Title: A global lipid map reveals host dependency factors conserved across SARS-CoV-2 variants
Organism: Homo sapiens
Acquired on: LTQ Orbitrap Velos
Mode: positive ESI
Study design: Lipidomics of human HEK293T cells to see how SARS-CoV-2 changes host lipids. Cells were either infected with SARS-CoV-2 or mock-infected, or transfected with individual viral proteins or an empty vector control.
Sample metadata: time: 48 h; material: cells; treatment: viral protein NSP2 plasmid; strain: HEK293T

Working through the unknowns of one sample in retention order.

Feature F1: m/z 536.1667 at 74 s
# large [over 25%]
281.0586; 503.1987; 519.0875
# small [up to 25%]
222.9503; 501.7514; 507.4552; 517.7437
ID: Reads as siloxane background ion. A better scan would help confirm this.

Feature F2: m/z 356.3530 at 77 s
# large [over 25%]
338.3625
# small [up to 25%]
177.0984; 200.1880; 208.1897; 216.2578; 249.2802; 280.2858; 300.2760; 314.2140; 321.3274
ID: Tentative composition C22H46NO2+. Some main peaks are unassigned, so the spectrum may be mixed.

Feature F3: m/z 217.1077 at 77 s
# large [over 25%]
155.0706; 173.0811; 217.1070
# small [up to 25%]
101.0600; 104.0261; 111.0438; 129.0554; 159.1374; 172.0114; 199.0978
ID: Tentative composition C10H17O5+. The call may need more than this one scan.
Possible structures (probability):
- 0.07 bis(2-hydroxyethyl) hexanedioate, O=C(CCCCC(=O)OCCO)OCCO as [M+H-H2O]+
- 0.07 Lactone G (AA-DEG), O=C1CCCCC(=O)OCCOCCO1 as [M+H]+
- 0.05 6-[2-(2-hydroxyethoxy)ethoxy]-6-oxohexanoic acid, O=C(O)CCCCC(=O)OCCOCCO as [M+H-H2O]+
- 0.81 something else

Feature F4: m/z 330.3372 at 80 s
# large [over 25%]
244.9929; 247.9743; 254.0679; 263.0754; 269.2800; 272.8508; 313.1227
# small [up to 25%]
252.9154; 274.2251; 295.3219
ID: Tentative composition C20H44NO2+. Some main peaks are unassigned, so the spectrum may be mixed.

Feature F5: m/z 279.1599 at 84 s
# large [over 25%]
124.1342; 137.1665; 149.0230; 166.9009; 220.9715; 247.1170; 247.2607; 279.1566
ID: Tentative composition C16H23O4+. A better scan would help confirm this.

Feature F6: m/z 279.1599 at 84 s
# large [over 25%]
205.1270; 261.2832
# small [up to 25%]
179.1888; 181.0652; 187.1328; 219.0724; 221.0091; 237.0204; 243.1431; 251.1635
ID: Tentative composition C16H23O4+. A better scan would help confirm this. Some main peaks are unassigned, so the spectrum may be mixed.

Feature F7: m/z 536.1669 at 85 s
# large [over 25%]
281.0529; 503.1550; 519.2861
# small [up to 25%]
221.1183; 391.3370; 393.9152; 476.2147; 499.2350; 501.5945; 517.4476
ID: Reads as siloxane background ion. A better scan would help confirm this.

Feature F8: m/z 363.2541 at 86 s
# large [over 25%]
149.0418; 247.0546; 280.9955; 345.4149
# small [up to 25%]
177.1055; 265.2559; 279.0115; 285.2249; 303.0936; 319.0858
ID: Composition C22H35O4+; not identified further. A better scan would help confirm this. Some main peaks are unassigned, so the spectrum may be mixed.
